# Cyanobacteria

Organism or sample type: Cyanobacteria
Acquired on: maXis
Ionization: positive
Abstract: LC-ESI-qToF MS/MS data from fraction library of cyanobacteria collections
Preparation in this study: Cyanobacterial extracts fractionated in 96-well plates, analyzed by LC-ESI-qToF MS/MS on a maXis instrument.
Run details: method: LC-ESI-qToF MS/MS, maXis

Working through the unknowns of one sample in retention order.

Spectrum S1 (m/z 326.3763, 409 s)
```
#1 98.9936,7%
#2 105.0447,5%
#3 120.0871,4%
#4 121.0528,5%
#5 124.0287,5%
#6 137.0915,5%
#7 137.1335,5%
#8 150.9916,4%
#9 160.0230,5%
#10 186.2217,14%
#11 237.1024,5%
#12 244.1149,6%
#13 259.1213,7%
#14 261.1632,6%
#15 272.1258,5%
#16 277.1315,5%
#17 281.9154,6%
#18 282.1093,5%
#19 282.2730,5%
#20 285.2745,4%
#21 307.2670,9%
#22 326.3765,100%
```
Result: Tentatively Didecyl-dimethylammonium, CCCCCCCCCC[N+](C)(C)CCCCCCCCCC or a related isomer (C22H48N, [M]+).

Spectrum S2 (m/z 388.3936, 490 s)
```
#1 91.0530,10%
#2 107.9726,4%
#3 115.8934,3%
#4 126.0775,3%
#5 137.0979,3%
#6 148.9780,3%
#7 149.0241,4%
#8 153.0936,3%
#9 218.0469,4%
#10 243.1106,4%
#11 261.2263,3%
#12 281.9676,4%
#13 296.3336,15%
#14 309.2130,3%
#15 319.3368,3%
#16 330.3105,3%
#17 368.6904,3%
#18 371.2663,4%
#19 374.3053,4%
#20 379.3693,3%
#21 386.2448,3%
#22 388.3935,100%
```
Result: Tentatively N-Benzyldimethylstearyl ammonium, CCCCCCCCCCCCCCCCCC[N+](C)(C)Cc1ccccc1 or a related isomer (C27H50N, [M]+).

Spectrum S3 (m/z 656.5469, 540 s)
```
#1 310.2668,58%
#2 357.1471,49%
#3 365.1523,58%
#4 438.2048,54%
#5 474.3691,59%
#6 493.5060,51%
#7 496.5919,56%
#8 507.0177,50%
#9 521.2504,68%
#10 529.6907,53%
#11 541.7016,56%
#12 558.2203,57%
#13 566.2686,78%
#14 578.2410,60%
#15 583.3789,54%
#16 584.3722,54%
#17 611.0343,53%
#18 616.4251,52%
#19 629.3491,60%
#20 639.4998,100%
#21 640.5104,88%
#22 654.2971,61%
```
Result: Best ion formula, uncertain: C38H74NO7+. A better scan would help confirm this. Much of the strong signal is not assigned to this ion.

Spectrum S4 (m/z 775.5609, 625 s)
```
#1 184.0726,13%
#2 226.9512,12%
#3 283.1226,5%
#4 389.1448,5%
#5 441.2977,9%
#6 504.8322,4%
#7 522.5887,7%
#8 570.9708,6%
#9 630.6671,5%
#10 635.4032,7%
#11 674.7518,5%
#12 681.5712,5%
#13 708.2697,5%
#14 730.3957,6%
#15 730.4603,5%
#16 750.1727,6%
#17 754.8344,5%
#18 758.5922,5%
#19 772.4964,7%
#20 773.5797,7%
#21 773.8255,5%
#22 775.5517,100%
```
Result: Best ion formula, uncertain: C41H80N2O9P+.

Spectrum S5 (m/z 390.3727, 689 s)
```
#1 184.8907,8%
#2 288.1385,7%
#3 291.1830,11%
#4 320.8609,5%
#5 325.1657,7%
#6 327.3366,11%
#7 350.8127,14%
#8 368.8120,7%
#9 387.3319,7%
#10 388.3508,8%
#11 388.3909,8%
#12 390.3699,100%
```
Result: Best ion formula, uncertain: C24H49NNaO+. This ion alone may not settle the call.
